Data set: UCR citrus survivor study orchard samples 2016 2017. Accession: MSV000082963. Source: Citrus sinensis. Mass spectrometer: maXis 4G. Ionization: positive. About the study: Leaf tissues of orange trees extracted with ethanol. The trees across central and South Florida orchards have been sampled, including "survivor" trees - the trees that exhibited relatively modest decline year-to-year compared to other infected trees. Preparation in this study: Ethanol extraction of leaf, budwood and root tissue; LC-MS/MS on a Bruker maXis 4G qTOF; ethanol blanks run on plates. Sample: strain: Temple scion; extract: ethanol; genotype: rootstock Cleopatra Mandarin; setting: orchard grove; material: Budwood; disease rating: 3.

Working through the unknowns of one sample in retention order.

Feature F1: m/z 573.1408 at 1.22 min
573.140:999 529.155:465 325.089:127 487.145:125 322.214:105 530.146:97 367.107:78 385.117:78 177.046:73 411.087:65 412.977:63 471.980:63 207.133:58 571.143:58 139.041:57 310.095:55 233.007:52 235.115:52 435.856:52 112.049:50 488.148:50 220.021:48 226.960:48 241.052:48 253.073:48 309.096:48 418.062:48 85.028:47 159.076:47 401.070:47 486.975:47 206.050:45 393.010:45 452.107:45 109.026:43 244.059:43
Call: Mass differences fit C6H10O5 to 411.087. Low-mass fragments fit 112.049 C4H6N3O+, 85.028 C4H5O2+.

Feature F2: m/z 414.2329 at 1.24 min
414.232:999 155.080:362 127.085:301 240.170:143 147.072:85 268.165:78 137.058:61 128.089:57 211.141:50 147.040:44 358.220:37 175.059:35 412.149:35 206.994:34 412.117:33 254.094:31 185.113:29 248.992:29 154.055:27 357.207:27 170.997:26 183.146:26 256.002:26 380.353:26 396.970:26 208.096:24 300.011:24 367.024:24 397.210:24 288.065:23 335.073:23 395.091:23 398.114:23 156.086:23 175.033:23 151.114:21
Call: Tentative composition C18H32N5O6+.
Structure candidates for C18H31N5O6 [M+H]+, most likely first: CCC(C)C(NC(=O)C1CCCN1C(=O)CN)C(=O)NC(CCC(N)=O)C(=O)O (in silico) (0.08); CC(C)CC(NC(=O)C1CCCN1C(=O)CN)C(=O)NC(CCC(N)=O)C(=O)O (in silico) (0.04); other (0.88)
Annotated peaks: 127.085: C6H11N2O+; 147.040: C4H7N2O4+; 155.080: C7H11N2O2+; 175.059: C7H11O5+; 208.096: C11H14NO3+; 211.141: C6H19N4O4+; 240.170: C12H22N3O2+; 268.165: C13H22N3O3+; 397.210: C18H29N4O6+ (NH3 lost); 414.232: precursor

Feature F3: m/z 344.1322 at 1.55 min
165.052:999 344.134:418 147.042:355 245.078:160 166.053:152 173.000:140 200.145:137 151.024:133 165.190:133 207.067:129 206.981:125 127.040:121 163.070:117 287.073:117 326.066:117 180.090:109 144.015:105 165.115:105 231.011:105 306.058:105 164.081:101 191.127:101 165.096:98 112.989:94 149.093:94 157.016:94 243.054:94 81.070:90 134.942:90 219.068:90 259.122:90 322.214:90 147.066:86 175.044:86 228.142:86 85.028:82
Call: The ion is C15H22NO8+. This scan alone may not settle the call. Much of the strong signal is not assigned to this ion.

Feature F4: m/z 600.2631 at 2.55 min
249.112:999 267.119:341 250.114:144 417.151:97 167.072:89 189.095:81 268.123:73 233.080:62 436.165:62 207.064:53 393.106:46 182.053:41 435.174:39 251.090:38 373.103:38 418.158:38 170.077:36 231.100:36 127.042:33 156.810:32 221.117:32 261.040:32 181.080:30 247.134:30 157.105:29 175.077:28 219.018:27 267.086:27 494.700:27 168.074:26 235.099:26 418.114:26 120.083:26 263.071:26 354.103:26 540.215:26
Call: Likely Lyoniresinol 9'-glucoside, COc1cc(C2c3c(cc(OC)c(O)c3OC)CC(CO)C2COC2OC(CO)C(O)C(O)C2O)cc(OC)c1O or a close isomer (C28H38O13, [M+NH4]+).
Structure candidates for C28H38O13 [M+NH4]+, most likely first: Lyoniresinol 9'-glucoside, COc1cc(C2c3c(cc(OC)c(O)c3OC)CC(CO)C2COC2OC(CO)C(O)C(O)C2O)cc(OC)c1O (0.44); Lyoniresinol 9-glucoside, COc1cc(C2c3c(cc(OC)c(O)c3OC)CC(COC3OC(CO)C(O)C(O)C3O)C2CO)cc(OC)c1O (0.04); COc1cc(C2c3cc(OC)c(OC4OC(CO)C(O)C(O)C4O)c(OC)c3CC(CO)C2CO)cc(OC)c1O (0.04); other (0.48)
Annotated peaks: 207.064: C11H11O4+; 233.080: C13H13O4+; 249.112: C14H17O4+

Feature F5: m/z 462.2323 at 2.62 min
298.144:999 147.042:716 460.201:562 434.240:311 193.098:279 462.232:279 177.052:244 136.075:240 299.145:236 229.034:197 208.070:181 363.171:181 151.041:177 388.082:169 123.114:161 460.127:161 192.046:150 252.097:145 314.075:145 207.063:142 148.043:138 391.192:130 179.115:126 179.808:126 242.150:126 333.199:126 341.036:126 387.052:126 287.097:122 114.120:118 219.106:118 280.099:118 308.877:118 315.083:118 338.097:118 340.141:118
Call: Ion C22H32N5O6+, likely [M+H]+ of C22H31N5O6; structure open. Class: Carboxylic acids and derivatives. This scan alone may not settle the call.
Annotated peaks: 136.075: C8H10NO+; 193.098: C10H13N2O2+; 208.070: C9H10N3O3+; 242.150: C11H20N3O3+; 252.097: C11H14N3O4+; 287.097: C10H15N4O6+; 298.144: C18H20NO3+; 315.083: C17H15O6+; 434.240: C21H32N5O5+ (CO lost); 462.232: precursor

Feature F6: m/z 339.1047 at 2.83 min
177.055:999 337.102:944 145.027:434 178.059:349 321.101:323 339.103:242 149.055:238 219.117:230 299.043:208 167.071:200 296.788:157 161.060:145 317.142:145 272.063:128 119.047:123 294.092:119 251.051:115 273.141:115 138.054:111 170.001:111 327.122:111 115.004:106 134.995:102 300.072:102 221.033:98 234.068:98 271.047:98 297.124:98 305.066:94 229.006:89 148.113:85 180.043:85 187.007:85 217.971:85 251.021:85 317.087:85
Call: Tentative composition C16H19O8+. This scan alone may not settle the call. Much of the strong signal is not assigned to this ion.

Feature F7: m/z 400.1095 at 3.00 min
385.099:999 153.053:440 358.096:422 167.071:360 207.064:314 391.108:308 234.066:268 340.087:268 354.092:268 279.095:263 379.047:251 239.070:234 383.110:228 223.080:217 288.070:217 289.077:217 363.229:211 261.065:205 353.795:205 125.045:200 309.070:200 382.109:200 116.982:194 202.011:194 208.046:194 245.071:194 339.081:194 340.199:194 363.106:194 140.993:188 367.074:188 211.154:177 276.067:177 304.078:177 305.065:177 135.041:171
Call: Mass differences fit C2H2O to 358.096, C2H4O2 to 340.087.

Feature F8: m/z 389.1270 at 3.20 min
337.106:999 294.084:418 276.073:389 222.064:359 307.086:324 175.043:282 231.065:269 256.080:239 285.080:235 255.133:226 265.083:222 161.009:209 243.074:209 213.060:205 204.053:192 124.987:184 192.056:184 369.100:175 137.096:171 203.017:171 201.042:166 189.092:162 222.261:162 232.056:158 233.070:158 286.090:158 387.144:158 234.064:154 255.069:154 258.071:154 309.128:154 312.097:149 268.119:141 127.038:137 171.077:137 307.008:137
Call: Formula candidates: C18H21N4O4S+, score 0.28.

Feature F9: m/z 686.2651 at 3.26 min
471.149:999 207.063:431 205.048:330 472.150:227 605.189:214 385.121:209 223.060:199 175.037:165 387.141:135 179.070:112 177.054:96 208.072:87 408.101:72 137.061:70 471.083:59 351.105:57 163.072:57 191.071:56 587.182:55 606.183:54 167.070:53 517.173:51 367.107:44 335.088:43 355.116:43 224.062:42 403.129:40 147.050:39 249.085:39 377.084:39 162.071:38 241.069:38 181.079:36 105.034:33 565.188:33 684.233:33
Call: Tentative composition C31H44NO16+. Another ion of the same compound would help confirm this.
Annotated peaks: 137.061: C8H9O2+; 167.070: C9H11O3+; 175.037: C10H7O3+; 177.054: C10H9O3+; 179.070: C10H11O3+; 191.071: C11H11O3+; 205.048: C11H9O4+; 223.060: C11H11O5+; 335.088: C20H15O5+; 351.105: C17H19O8+; 355.116: C20H19O6+; 367.107: C10H23O14+; 387.141: C21H23O7+; 408.101: C11H22NO15+; 471.149: C21H27O12+; 517.173: C19H33O16+; 605.189: C29H33O14+ (C2H11NO2 lost); 606.183: C28H32NO14+ (C3H12O2 lost)

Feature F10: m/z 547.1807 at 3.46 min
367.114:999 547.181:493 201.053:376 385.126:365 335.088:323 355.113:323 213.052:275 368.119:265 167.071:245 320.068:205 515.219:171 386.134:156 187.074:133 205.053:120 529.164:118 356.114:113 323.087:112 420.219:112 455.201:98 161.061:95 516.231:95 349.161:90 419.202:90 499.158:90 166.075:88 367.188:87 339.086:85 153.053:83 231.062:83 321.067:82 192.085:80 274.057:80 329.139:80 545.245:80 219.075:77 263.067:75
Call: Tentative composition C27H31O12+.
Annotated peaks: 161.061: C10H9O2+; 167.071: C9H11O3+; 187.074: C12H11O2+; 201.053: C12H9O3+; 329.139: C19H21O5+; 335.088: C20H15O5+; 339.086: C19H15O6+; 349.161: C19H25O6+; 367.114: C21H19O6+; 367.188: C23H27O4+; 385.126: C21H21O7+; 499.158: C26H27O10+ (CH4O2 lost); 547.181: precursor

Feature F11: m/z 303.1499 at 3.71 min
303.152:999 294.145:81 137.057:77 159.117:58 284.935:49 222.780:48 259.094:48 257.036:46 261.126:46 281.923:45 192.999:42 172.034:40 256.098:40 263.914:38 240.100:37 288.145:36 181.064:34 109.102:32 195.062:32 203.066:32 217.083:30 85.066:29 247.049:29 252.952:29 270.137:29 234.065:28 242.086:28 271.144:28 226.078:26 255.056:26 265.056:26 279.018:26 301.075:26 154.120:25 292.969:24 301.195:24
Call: Low-mass fragments fit 159.117 C12H15+, 109.102 C8H13+, 85.066 C5H9O+.

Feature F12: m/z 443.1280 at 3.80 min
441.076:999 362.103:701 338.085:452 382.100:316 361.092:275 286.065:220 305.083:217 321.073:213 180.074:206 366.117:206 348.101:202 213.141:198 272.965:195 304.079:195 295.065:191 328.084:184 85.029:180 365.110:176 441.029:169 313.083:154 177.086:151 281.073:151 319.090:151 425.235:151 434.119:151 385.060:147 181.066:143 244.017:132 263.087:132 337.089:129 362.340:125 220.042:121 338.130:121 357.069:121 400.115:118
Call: Mass differences fit C6H10O5 to 281.073. Low-mass fragments fit 85.029 C4H5O2+.

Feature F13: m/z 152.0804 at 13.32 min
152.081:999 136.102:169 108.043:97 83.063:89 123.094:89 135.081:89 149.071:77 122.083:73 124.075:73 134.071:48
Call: Tentative composition C7H10N3O+. This scan alone may not settle the call.

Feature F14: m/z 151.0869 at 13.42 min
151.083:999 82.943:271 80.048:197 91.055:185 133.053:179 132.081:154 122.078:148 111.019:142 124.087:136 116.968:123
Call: The ion is C8H11N2O+. This scan alone may not settle the call.
